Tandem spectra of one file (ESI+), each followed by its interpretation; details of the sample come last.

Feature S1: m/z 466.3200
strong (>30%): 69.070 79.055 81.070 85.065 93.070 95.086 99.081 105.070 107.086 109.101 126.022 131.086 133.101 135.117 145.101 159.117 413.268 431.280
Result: Candidate ion formulas, none certain: C23H48NO6S+ (score 0.41, explains 91%). Fragments with one fitting formula: 159.117 C12H15+, 145.101 C11H13+, 135.117 C10H15+, 133.101 C10H13+, 131.086 C10H11+, 109.101 C8H13+, 107.086 C8H11+, 105.070 C8H9+, 95.086 C7H11+, 93.070 C7H9+, 85.065 C5H9O+, 81.070 C6H9+, 79.055 C6H7+, 69.070 C5H9+. Observed at 297 s.

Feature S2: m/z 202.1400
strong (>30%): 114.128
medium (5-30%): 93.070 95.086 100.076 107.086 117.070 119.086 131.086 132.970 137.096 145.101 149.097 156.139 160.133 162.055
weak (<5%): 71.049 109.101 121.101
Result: No annotation. Observed at 315 s.

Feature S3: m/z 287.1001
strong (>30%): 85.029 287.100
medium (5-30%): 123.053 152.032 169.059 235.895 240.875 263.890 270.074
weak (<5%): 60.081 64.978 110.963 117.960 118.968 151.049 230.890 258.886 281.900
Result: Likely Phenylacetylglutamine, NC(=O)CCC(NC(=O)Cc1ccccc1)C(=O)O (C13H16N2O4, [M+Na]+). This scan alone may not settle the call. (p = 0.87). Observed at 419 s.
Peaks: 287.100 C13H16N2NaO4+ precursor | 270.074 C13H13NNaO4+ (NH3 lost) | 169.059 C5H10N2NaO3+ | 152.032 C5H7NNaO3+ | 151.049 C5H8N2NaO2+ | 123.053 C4H8N2NaO+ | 85.029 C4H5O2+ | 60.081 C3H10N+
Structure candidates for C13H16N2O4 [M+Na]+, most likely first: Phenylacetylglutamine, NC(=O)CCC(NC(=O)Cc1ccccc1)C(=O)O 87% | none of these 13%

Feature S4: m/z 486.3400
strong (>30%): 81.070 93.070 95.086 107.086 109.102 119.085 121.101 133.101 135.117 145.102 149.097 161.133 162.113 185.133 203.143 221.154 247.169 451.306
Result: Tentative composition C26H48NO7+. (p = 0.77). Observed at 287 s.
Peaks: 451.306 C26H43O6+ (H2O + NH3 lost) | 247.169 C16H23O2+ | 221.154 C14H21O2+ | 203.143 C14H19O+ | 185.133 C14H17+ | 162.113 C7H16NO3+ | 161.133 C12H17+ | 149.097 C10H13O+ | 145.102 C11H13+ | 135.117 C10H15+ | 133.101 C10H13+ | 121.101 C9H13+ | 119.085 C9H11+ | 109.102 C8H13+ | 107.086 C8H11+ | 95.086 C7H11+ | 93.070 C7H9+ | 81.070 C6H9+

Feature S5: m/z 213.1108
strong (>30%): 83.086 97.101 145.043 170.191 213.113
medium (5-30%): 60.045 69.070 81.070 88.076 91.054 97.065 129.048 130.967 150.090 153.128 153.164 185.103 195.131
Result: Fragments with one fitting formula: 97.101 C7H13+, 97.065 C6H9O+, 91.054 C7H7+, 88.076 C4H10NO+, 83.086 C6H11+, 81.070 C6H9+, 69.070 C5H9+, 60.045 C2H6NO+. Observed at 383 s.

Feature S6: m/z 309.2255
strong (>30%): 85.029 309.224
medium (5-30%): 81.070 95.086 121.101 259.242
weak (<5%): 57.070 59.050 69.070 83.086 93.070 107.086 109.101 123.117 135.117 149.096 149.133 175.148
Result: Candidate ion formulas, none certain: C15H33O6+ (score 0.33, explains 94%). Fragments with one fitting formula: 149.133 C11H17+, 135.117 C10H15+, 123.117 C9H15+, 121.101 C9H13+, 109.101 C8H13+, 107.086 C8H11+, 95.086 C7H11+, 93.070 C7H9+, 85.029 C4H5O2+, 83.086 C6H11+, 81.070 C6H9+, 69.070 C5H9+, 59.050 C3H7O+, 57.070 C4H9+. Observed at 329 s.

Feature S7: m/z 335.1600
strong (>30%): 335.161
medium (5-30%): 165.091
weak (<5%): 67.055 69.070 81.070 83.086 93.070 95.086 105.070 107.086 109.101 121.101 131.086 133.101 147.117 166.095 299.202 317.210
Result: Tentative composition C20H24NaO3+. Another ion of the same compound would help confirm this. (p = 0.82). Observed at 298 s.
Peaks: 335.161 C20H24NaO3+ precursor | 165.091 C10H13O2+ | 147.117 C11H15+ | 133.101 C10H13+ | 131.086 C10H11+ | 121.101 C9H13+ | 109.101 C8H13+ | 107.086 C8H11+ | 105.070 C8H9+ | 95.086 C7H11+ | 93.070 C7H9+ | 83.086 C6H11+ | 81.070 C6H9+ | 69.070 C5H9+ | 67.055 C5H7+

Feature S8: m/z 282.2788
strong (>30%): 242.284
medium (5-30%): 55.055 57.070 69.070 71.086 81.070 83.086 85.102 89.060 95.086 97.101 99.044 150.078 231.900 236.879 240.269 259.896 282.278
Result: Tentative composition C18H36NO+. May be an in-source fragment. (p = 0.61). Observed at 342 s.
Peaks: 282.278 C18H36NO+ precursor | 240.269 C16H34N+ (C2H2O lost) | 97.101 C7H13+ | 95.086 C7H11+ | 85.102 C6H13+ | 83.086 C6H11+ | 81.070 C6H9+ | 71.086 C5H11+ | 69.070 C5H9+ | 57.070 C4H9+ | 55.055 C4H7+

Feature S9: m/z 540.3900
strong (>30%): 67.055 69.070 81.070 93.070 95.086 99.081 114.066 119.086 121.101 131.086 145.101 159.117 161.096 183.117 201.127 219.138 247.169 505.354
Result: C30H54NO7+; most likely C30H50O7 as [M+NH4]+. No structure assigned. (p = 0.89). Observed at 288 s.
Peaks: 505.354 C30H49O6+ (H2O + NH3 lost) | 247.169 C16H23O2+ | 219.138 C14H19O2+ | 201.127 C14H17O+ | 183.117 C14H15+ | 161.096 C11H13O+ | 159.117 C12H15+ | 145.101 C11H13+ | 131.086 C10H11+ | 121.101 C9H13+ | 119.086 C9H11+ | 99.081 C6H11O+ | 95.086 C7H11+ | 93.070 C7H9+ | 81.070 C6H9+ | 69.070 C5H9+ | 67.055 C5H7+

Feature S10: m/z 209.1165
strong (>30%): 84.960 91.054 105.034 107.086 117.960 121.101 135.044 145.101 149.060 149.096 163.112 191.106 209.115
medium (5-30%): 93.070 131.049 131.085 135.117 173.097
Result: Losses from the precursor: H2O to 191.106, CH2O2 to 163.112, C2H4O2 to 149.096, CH2O2 + H2O to 145.101. Fragments with one fitting formula: 149.096 C10H13O+, 145.101 C11H13+, 135.117 C10H15+, 131.085 C10H11+, 121.101 C9H13+, 107.086 C8H11+, 93.070 C7H9+, 91.054 C7H7+. Observed at 325 s.

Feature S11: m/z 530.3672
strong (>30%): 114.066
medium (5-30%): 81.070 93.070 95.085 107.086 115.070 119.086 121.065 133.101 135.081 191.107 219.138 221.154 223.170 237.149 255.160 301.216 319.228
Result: Fragments with one fitting formula: 133.101 C10H13+, 119.086 C9H11+, 107.086 C8H11+, 95.085 C7H11+, 93.070 C7H9+, 81.070 C6H9+. Observed at 290 s.

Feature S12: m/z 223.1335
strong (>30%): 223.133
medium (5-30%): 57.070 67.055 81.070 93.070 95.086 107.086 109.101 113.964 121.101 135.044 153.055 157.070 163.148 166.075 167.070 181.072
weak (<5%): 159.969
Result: Tentative composition C13H19O3+. (p = 0.52). Observed at 304 s.
Peaks: 223.133 C13H19O3+ precursor | 167.070 C9H11O3+ (C4H8 lost) | 153.055 C8H9O3+ (C5H10 lost) | 135.044 C8H7O2+ (C5H12O lost) | 121.101 C9H13+ | 109.101 C8H13+ | 107.086 C8H11+ | 95.086 C7H11+ | 93.070 C7H9+ | 81.070 C6H9+ | 67.055 C5H7+ | 57.070 C4H9+

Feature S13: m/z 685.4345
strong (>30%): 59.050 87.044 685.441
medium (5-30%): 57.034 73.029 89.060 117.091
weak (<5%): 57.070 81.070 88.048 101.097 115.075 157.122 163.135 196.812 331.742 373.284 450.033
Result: Tentative composition C42H63NaO4P+. Another ion of the same compound would help confirm this. Observed at 365 s.

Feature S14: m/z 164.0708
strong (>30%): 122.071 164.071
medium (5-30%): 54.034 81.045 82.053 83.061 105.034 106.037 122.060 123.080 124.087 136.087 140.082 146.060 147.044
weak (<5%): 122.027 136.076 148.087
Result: Tentative composition C9H10NO2+. Observed at 372 s.

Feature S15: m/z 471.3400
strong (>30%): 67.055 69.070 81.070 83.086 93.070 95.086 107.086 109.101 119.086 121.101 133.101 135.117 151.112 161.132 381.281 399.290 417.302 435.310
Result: Fragments with one fitting formula: 161.132 C12H17+, 135.117 C10H15+, 133.101 C10H13+, 121.101 C9H13+, 119.086 C9H11+, 109.101 C8H13+, 107.086 C8H11+, 95.086 C7H11+, 93.070 C7H9+, 83.086 C6H11+, 81.070 C6H9+, 69.070 C5H9+, 67.055 C5H7+. Observed at 303 s.

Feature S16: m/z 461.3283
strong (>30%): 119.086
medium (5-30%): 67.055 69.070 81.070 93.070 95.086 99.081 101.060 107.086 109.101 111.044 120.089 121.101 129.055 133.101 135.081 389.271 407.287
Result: Tentative composition C28H45O5+. This scan alone may not settle the call. (p = 0.88). Observed at 292 s.
Peaks: 389.271 C24H37O4+ (C4H8O lost) | 135.081 C9H11O+ | 133.101 C10H13+ | 129.055 C6H9O3+ | 121.101 C9H13+ | 119.086 C9H11+ | 111.044 C6H7O2+ | 109.101 C8H13+ | 107.086 C8H11+ | 101.060 C5H9O2+ | 99.081 C6H11O+ | 95.086 C7H11+ | 93.070 C7H9+ | 81.070 C6H9+ | 69.070 C5H9+ | 67.055 C5H7+

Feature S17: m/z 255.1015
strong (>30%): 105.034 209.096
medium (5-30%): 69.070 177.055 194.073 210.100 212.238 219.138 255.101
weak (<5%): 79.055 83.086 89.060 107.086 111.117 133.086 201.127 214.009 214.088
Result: Likely Ketoprofen, CC(C(=O)O)c1cccc(C(=O)c2ccccc2)c1 (C16H14O3, [M+H]+). Class: Benzene and substituted derivatives. (p = 0.71). Observed at 364 s.
Peaks: 255.101 C16H15O3+ precursor | 209.096 C15H13O+ (CH2O2 lost) | 177.055 C10H9O3+ (C6H6 lost) | 105.034 C7H5O+ benzoyl | 69.070 C5H9+
Structure candidates for C16H14O3 [M+H]+, most likely first: Ketoprofen, CC(C(=O)O)c1cccc(C(=O)c2ccccc2)c1 71% | none of these 29%

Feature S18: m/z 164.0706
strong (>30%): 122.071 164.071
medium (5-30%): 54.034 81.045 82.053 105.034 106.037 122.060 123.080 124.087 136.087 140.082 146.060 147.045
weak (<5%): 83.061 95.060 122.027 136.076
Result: Tentative composition C9H10NO2+. Observed at 351 s.

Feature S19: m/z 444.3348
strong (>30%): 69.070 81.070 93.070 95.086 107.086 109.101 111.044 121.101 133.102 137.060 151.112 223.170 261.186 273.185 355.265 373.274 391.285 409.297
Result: Losses from the precursor: H2O + NH3 to 409.297. Fragments with one fitting formula: 133.102 C10H13+, 121.101 C9H13+, 109.101 C8H13+, 107.086 C8H11+, 95.086 C7H11+, 93.070 C7H9+, 81.070 C6H9+, 69.070 C5H9+. Observed at 303 s.

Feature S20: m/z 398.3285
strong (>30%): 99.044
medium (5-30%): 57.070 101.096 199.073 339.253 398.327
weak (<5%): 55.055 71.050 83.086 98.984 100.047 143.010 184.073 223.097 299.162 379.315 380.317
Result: Tentative composition C23H44NO4+. (p = 0.71). Observed at 315 s.
Peaks: 398.327 C23H44NO4+ precursor | 339.253 C20H35O4+ (C3H9N lost) | 101.096 C6H13O+ | 99.044 C5H7O2+ | 83.086 C6H11+ | 57.070 C4H9+

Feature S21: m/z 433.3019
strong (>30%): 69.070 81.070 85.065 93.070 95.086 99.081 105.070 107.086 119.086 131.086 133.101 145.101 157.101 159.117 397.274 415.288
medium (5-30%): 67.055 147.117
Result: Candidate ion formulas, none certain: C20H41N4O6+ (score 0.60, explains 90%). If right, neutral C20H40N4O6, [M+H]+. Under C20H41N4O6+: fragment formulas: 159.117 C12H15+, 157.101 C12H13+, 147.117 C11H15+, 145.101 C11H13+, 133.101 C10H13+, 131.086 C10H11+, 119.086 C9H11+, 107.086 C8H11+, 105.070 C8H9+, 99.081 C6H11O+, 95.086 C7H11+, 93.070 C7H9+, 85.065 C5H9O+, 81.070 C6H9+, 69.070 C5H9+, 67.055 C5H7+. Observed at 284 s.

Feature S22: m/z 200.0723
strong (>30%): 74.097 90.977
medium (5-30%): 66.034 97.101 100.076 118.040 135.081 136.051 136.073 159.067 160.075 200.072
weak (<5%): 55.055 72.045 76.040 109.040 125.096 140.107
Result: Fragments with one fitting formula: 135.081 C9H11O+, 97.101 C7H13+, 66.034 C4H4N+. Observed at 407 s.

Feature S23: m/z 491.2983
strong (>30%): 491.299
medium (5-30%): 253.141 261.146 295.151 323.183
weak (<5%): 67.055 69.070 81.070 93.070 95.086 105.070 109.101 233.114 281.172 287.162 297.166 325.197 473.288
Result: Tentative composition C26H44NaO7+. Another ion of the same compound would help confirm this. (p = 0.74). Observed at 286 s.
Peaks: 491.299 C26H44NaO7+ precursor | 473.288 C26H42NaO6+ (H2O lost) | 323.183 C16H28NaO5+ | 297.166 C14H26NaO5+ | 295.151 C14H24NaO5+ | 287.162 C16H24NaO3+ | 281.172 C14H26NaO4+ | 261.146 C14H22NaO3+ | 253.141 C12H22NaO4+ | 233.114 C12H18NaO3+ | 109.101 C8H13+ | 105.070 C8H9+ | 95.086 C7H11+ | 93.070 C7H9+ | 81.070 C6H9+ | 69.070 C5H9+ | 67.055 C5H7+

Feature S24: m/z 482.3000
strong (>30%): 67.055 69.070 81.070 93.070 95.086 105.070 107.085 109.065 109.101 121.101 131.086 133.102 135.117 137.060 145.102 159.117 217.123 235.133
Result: Fragments with one fitting formula: 159.117 C12H15+, 145.102 C11H13+, 135.117 C10H15+, 133.102 C10H13+, 131.086 C10H11+, 121.101 C9H13+, 109.101 C8H13+, 107.085 C8H11+, 105.070 C8H9+, 95.086 C7H11+, 93.070 C7H9+, 81.070 C6H9+, 69.070 C5H9+, 67.055 C5H7+. Observed at 284 s.

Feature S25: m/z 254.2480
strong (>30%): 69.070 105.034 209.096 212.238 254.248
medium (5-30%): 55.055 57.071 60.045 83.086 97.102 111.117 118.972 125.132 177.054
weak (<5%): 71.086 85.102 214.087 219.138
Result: C16H32NO+; most likely C16H31NO as [M+H]+. No structure assigned. This scan alone may not settle the call. (p = 0.74). Observed at 416 s.
Peaks: 254.248 C16H32NO+ precursor | 212.238 C14H30N+ (C2H2O lost) | 125.132 C9H17+ | 111.117 C8H15+ | 97.102 C7H13+ | 85.102 C6H13+ | 83.086 C6H11+ | 71.086 C5H11+ | 69.070 C5H9+ | 60.045 C2H6NO+ | 57.071 C4H9+ | 55.055 C4H7+

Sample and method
Organism or sample type: Homo sapiens
MS platform: Q Exactive
Study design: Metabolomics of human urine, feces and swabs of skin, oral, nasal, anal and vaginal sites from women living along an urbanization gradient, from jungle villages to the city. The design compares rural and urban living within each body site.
Run details: extract: methanol; material: urine; clinical group: healthy; method: C18 positive ESI, Q Exactive
Project: Amerindians UrbanizationGradient
